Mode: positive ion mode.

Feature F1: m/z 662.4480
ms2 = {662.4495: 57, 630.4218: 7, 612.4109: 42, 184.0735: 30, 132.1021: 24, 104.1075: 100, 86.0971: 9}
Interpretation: Best ion formula, uncertain: C34H64NO11+. The call may need more than this one scan. (p = 0.61). Retention time: 10.4 min.
Assigned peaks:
  m/z 662.4495 C34H64NO11+ precursor
  m/z 630.4218 C33H60NO10+ loss of CH4O
  m/z 184.0735 C9H12O4+•

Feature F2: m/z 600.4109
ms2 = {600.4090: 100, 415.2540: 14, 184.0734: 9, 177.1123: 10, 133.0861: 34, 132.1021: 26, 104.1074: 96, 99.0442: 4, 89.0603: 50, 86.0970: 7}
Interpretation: Small ions: 133.0861 C6H13O3+, 132.1021 C6H14NO2+, 104.1074 C5H14NO+, 89.0603 C4H9O2+, 86.0970 C5H12N+. Often a marker: 133.0861 (polyethylene glycol unit), 104.1074 (choline), 89.0603 (polyethylene glycol unit); isomers are possible. Formula candidates: C32H58NO9+ 0.76. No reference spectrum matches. Retention time: 10.5 min.

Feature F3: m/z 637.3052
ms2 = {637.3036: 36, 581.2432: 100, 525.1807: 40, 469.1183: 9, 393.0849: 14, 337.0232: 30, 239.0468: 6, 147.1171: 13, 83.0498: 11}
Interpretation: [M+H]+ of C33H50O8P2; best candidate, uncertain: CC(C)(C)c1ccc(OP2(=O)OCC3(CO2)COP(=O)(Oc2ccc(C(C)(C)C)cc2C(C)(C)C)OC3)c(C(C)(C)C)c1. Class: Organic phosphoric acids and derivatives. (p = 0.65). Retention time: 11.0 min.
Assigned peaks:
  m/z 637.3036 C33H51O8P2+ precursor
  m/z 581.2432 C29H43O8P2+ loss of C4H8
  m/z 525.1807 C25H35O8P2+ loss of C8H16
  m/z 469.1183 C21H27O8P2+ loss of C12H24
  m/z 239.0468 C11H12O4P+
  m/z 147.1171 C11H15+
  m/z 83.0498 C5H7O+
Possible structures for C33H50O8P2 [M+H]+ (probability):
  CC(C)(C)c1ccc(OP2(=O)OCC3(CO2)COP(=O)(Oc2ccc(C(C)(C)C)cc2C(C)(C)C)OC3)c(C(C)(C)C)c1 65%
  not listed 35%

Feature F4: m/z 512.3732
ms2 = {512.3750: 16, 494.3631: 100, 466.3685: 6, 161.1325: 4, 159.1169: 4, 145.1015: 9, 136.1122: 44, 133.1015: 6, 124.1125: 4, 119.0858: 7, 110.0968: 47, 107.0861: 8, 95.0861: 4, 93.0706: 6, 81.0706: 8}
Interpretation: The ion is C32H50NO4+. Retention time: 11.1 min.

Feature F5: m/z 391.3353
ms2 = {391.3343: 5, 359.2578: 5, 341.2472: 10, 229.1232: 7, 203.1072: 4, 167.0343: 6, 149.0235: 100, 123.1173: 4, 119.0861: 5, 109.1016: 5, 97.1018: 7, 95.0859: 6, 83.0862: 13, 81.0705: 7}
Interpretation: Small ions: 149.0235 C8H5O3+, 97.1018 C7H13+, 95.0859 C7H11+, 83.0862 C6H11+, 81.0705 C6H9+. Often a marker: 149.0235 (phthalate); isomers are possible. No formula scored well. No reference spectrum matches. Retention time: 11.2 min.

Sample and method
Source given for the study: environmental samples
Acquired on: Q Exactive
Preparation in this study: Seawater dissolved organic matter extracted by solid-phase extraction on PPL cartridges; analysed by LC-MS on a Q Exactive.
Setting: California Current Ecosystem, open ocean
Extract: solid-phase extraction, PPL cartridge
Material: seawater dissolved organic matter
Data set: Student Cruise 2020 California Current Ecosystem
